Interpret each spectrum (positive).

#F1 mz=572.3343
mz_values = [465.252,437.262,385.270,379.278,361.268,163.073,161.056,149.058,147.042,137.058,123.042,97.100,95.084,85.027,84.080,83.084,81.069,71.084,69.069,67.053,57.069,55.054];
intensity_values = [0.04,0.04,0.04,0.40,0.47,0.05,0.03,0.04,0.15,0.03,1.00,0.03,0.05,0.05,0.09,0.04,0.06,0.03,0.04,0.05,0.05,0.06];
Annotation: Small ions: 57.069 C4H9+, 55.054 C4H7+. Retention time: 6.8 min.

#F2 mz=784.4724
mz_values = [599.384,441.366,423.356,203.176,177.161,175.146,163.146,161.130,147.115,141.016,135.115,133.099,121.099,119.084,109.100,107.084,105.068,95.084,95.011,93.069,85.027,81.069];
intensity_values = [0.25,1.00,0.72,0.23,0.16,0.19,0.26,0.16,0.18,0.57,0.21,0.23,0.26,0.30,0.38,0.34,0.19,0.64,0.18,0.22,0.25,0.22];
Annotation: No confident match or formula. Retention time: 6.1 min.

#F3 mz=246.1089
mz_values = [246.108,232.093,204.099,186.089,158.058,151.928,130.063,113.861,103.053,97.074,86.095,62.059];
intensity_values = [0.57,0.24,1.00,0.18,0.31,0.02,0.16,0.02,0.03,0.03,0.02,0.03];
assignment = ["C12H17NNaO3+ precursor","","C10H15NNaO2+","C10H13NNaO+","C8H9NNaO+","","C7H9NNa+","","","","",""]
Annotation: Best ion formula, uncertain: C12H17NNaO3+. Retention time: 6.0 min.

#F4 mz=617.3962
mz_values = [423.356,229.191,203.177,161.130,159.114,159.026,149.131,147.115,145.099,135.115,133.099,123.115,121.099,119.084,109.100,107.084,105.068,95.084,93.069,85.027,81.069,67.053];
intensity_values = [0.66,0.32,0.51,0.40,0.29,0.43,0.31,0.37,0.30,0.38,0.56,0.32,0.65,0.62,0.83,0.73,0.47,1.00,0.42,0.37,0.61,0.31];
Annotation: Small ions: 67.053 C5H7+. Retention time: 6.1 min.

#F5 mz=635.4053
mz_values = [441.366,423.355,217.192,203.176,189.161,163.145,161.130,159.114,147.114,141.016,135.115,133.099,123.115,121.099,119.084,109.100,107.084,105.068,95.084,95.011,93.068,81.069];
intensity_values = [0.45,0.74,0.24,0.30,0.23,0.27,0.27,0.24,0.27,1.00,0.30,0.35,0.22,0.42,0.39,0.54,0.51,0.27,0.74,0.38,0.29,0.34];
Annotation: No confident match or formula. Retention time: 6.1 min.

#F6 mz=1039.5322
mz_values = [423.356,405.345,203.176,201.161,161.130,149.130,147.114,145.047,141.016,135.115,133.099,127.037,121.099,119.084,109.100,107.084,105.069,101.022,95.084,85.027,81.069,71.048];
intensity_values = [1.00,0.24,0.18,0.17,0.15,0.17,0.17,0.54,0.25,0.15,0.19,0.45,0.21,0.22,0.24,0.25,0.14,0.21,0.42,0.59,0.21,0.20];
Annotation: No confident match or formula. Retention time: 6.3 min.

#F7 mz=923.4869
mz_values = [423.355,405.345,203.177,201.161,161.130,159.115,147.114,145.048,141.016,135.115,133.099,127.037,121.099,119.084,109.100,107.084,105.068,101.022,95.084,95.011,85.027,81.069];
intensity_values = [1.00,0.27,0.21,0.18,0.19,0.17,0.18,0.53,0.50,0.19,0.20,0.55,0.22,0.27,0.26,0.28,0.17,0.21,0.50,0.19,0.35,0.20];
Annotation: No confident match or formula. Retention time: 6.4 min.

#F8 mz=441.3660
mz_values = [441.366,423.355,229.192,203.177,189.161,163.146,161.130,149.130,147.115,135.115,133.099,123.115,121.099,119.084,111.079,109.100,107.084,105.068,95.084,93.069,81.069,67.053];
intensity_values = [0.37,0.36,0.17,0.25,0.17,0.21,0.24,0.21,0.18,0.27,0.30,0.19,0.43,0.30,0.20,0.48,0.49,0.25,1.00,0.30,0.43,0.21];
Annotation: Mass differences fit H2O to 423.355. Small ions: 67.053 C5H7+. Retention time: 6.1 min.

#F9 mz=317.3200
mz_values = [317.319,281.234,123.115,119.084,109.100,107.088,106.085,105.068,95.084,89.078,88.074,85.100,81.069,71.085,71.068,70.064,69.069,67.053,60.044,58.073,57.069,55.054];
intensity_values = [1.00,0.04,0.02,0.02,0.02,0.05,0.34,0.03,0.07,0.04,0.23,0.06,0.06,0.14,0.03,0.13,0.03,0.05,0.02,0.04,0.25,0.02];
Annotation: Small ions: 70.064 C4H8N+, 60.044 C2H6NO+, 57.069 C4H9+, 55.054 C4H7+. Retention time: 6.4 min.

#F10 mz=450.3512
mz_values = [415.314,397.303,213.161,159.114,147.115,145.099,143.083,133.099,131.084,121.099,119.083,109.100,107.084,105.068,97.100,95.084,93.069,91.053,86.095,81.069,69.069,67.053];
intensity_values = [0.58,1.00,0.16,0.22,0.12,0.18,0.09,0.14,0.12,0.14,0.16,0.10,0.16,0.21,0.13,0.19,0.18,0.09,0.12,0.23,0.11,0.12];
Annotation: Mass differences fit H2O + NH3 to 415.314. Retention time: 6.6 min.

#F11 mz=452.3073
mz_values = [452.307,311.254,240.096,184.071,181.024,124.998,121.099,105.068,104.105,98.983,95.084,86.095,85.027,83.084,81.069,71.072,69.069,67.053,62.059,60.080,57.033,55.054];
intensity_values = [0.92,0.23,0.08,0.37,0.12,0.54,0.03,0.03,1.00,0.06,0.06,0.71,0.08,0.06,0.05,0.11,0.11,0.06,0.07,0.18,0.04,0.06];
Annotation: Small ions: 62.059 C2H8NO+, 60.080 C3H10N+, 55.054 C4H7+. Retention time: 7.0 min.

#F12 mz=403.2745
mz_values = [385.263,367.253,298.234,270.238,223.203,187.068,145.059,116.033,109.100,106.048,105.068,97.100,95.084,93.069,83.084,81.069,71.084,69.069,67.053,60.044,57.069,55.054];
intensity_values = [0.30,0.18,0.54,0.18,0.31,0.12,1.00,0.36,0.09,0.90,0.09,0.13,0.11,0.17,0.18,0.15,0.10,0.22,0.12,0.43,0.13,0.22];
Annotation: Mass differences fit H2O to 385.263, 2 H2O to 367.253. Small ions: 67.053 C5H7+, 60.044 C2H6NO+, 57.069 C4H9+, 55.054 C4H7+. Retention time: 6.9 min.

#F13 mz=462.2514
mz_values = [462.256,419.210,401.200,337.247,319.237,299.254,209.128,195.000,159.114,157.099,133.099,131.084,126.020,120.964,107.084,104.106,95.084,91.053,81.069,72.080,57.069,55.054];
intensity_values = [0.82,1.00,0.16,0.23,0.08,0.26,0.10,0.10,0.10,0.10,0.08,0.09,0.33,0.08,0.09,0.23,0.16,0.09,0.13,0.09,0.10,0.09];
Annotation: Small ions: 57.069 C4H9+, 55.054 C4H7+. Retention time: 7.1 min.

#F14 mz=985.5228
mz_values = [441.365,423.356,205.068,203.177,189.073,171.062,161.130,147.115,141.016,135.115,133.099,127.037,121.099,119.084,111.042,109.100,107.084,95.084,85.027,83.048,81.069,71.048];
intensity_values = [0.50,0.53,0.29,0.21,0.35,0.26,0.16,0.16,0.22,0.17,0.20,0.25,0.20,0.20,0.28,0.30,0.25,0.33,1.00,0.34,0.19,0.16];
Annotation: Not annotated. Retention time: 6.2 min.

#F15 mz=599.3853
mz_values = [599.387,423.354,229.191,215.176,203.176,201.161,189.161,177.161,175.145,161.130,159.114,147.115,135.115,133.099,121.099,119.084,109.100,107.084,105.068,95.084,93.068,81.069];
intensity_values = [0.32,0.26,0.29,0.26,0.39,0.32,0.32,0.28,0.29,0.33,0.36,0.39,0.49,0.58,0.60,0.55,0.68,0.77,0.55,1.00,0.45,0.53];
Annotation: Mass differences fit C6H8O6 to 423.354. Retention time: 6.1 min.

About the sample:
Organism or sample type: Mus musculus
Mass spectrometer: Q Exactive
Study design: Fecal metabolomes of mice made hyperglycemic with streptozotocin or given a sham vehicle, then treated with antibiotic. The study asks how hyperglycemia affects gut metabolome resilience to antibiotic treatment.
Material: feces
Strain: C57BL/6J
Method: Q Exactive
Dataset: Hyperglycemic Gut Antibiotic Resilience
Repository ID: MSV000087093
